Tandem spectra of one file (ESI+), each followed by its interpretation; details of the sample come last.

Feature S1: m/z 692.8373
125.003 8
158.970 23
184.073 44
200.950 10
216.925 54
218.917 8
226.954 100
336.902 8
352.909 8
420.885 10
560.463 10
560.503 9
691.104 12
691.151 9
Likely inorganic or metal-containing ion. A better scan would help confirm this. It comes off at 9.5 min.

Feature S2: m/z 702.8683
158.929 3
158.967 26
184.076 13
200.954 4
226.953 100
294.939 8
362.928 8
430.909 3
Reads as salt cluster ion (C10O10F15Na6+). It comes off at 10.2 min.

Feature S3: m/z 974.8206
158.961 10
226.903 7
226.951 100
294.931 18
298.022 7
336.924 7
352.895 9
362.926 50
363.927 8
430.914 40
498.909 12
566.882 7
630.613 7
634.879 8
Tentative composition C63H108NO6+. A better scan would help confirm this. Some main peaks are unassigned, so the spectrum may be mixed. It comes off at 10.0 min.

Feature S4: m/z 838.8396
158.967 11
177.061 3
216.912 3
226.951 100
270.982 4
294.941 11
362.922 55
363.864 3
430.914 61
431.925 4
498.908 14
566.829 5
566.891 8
Reads as salt cluster ion (C12H8O20F6Na11+). It comes off at 10.2 min.

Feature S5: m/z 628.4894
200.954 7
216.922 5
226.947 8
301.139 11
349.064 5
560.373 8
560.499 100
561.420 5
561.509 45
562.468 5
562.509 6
Tentative composition C37H67NNaO5+. This ion alone may not settle the call. It comes off at 9.4 min.
Fragment ions: 301.139 C16H22NaO4+

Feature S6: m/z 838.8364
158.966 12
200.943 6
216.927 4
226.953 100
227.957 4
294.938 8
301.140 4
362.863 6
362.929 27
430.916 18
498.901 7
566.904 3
Reads as salt cluster ion (C12H8O20F6Na11+). It comes off at 9.6 min.

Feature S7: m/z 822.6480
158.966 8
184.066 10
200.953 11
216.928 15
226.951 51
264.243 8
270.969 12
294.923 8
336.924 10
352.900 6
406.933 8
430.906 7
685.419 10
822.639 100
Tentative composition C46H89NNaO9+. This ion alone may not settle the call. It comes off at 10.1 min.

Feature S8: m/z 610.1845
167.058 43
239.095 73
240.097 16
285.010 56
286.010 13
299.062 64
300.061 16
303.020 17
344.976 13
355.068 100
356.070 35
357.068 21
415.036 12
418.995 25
Likely siloxane background ion. A better scan would help confirm this. It comes off at 9.8 min.

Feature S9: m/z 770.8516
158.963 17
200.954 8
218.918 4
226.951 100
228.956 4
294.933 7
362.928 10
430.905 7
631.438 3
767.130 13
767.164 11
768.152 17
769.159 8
Reads as salt cluster ion (C11H7O18F6Na10+). It comes off at 9.7 min.

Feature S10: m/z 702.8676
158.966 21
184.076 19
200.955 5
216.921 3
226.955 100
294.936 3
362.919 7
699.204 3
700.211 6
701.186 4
Reads as salt cluster ion (C10O10F15Na6+). It comes off at 9.6 min.

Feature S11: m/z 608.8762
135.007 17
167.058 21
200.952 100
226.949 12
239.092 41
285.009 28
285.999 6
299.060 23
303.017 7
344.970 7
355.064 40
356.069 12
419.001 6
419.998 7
Reads as salt cluster ion (C7H9N2O18Na7K+). It comes off at 10.0 min.

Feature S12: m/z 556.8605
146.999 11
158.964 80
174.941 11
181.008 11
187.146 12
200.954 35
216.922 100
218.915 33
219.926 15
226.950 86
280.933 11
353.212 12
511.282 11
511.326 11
Likely inorganic or metal-containing ion. It comes off at 9.9 min.

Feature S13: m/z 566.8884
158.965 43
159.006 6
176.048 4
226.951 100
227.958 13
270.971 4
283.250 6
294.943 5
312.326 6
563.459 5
Likely inorganic or metal-containing ion. It comes off at 9.5 min.

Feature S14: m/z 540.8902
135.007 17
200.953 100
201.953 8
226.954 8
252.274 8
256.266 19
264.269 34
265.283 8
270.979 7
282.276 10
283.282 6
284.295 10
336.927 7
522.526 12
Likely inorganic or metal-containing ion. A better scan would help confirm this. It comes off at 9.5 min.

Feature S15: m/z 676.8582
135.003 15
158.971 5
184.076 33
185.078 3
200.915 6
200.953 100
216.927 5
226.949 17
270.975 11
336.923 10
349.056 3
Likely inorganic or metal-containing ion. It comes off at 9.7 min.

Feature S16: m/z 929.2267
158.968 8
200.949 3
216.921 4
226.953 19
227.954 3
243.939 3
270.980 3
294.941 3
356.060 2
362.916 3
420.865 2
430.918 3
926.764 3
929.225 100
Likely siloxane background ion. A better scan would help confirm this. It comes off at 9.7 min.

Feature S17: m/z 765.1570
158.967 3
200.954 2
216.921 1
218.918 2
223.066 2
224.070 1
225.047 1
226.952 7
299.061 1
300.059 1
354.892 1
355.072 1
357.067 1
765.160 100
Likely siloxane background ion. A better scan would help confirm this. It comes off at 9.6 min.

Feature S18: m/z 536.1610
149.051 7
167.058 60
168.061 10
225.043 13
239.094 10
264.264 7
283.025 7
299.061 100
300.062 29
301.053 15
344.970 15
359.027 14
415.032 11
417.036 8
Likely siloxane background ion. It comes off at 9.3 min.

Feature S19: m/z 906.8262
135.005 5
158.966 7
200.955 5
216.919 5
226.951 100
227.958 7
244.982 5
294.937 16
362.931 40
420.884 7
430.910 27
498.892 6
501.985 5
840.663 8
Reads as salt cluster ion (C13H13O26Na14+). It comes off at 10.0 min.

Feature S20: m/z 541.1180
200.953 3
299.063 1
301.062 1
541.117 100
Likely siloxane background ion. A better scan would help confirm this. It comes off at 9.3 min.

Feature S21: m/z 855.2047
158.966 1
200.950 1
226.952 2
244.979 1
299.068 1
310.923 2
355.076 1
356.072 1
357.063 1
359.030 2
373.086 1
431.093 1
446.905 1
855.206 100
Tentative composition C42H40NaO18+. A better scan would help confirm this. It comes off at 9.3 min.
Fragment ions: 855.206 precursor | 244.979 C4H5O12+ | 200.950 C2HO11+

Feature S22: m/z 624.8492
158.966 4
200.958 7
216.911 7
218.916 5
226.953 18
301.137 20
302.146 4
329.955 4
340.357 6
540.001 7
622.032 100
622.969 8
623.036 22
Likely inorganic or metal-containing ion. A better scan would help confirm this. It comes off at 9.3 min.

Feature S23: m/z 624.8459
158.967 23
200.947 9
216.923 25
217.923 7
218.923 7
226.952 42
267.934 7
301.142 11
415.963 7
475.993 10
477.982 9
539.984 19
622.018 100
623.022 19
Likely inorganic or metal-containing ion. A better scan would help confirm this. It comes off at 9.7 min.

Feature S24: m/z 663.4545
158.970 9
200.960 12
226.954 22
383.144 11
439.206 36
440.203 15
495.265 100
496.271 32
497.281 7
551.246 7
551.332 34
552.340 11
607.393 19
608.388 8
Likely Tris(2,4-di-tert-butylphenyl)phosphate, CC(C)(C)c1ccc(OP(=O)(Oc2ccc(C(C)(C)C)cc2C(C)(C)C)Oc2ccc(C(C)(C)C)cc2C(C)(C)C)c(C(C)(C)C)c1 (C42H63O4P, [M+H]+). Likely class: Organic phosphoric acids and derivatives. It comes off at 9.8 min.
Possible structures for C42H63O4P [M+H]+ (probability): Tris(2,4-di-tert-butylphenyl)phosphate, CC(C)(C)c1ccc(OP(=O)(Oc2ccc(C(C)(C)C)cc2C(C)(C)C)Oc2ccc(C(C)(C)C)cc2C(C)(C)C)c(C(C)(C)C)c1, p=79% | none of these, p=21%
Fragment ions: 607.393 C38H56O4P+ (loss of C4H8) | 551.332 C34H48O4P+ (loss of C8H16) | 497.281 C30H42O4P+ (loss of C12H22) | 495.265 C30H40O4P+ (loss of C12H24) | 439.206 C26H32O4P+

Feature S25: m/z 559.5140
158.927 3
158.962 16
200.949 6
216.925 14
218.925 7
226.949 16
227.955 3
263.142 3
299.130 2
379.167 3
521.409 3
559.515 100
Likely inorganic or metal-containing ion. It comes off at 9.8 min.

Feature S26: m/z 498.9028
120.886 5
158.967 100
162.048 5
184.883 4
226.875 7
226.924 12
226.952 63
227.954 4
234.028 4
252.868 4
Likely inorganic or metal-containing ion. It comes off at 9.6 min.

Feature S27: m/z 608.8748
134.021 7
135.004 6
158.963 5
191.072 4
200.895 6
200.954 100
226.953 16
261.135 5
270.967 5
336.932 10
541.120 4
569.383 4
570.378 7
Likely inorganic or metal-containing ion. It comes off at 9.4 min.

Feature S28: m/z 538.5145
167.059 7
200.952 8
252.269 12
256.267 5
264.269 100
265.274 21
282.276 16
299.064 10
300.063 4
A weak lead: Cer 34:1;O2, C34H67NO3, [M+H]+. A better scan would help confirm this. It comes off at 9.4 min.
Fragment ions: 264.269 C18H34N+ | 252.269 C17H34N+

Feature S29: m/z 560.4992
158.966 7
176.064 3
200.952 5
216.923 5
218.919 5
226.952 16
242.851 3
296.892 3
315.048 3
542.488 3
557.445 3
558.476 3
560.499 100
Likely inorganic or metal-containing ion. A better scan would help confirm this. It comes off at 9.3 min.

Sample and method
Source given for the study: animalia
MS platform: maXis
Preparation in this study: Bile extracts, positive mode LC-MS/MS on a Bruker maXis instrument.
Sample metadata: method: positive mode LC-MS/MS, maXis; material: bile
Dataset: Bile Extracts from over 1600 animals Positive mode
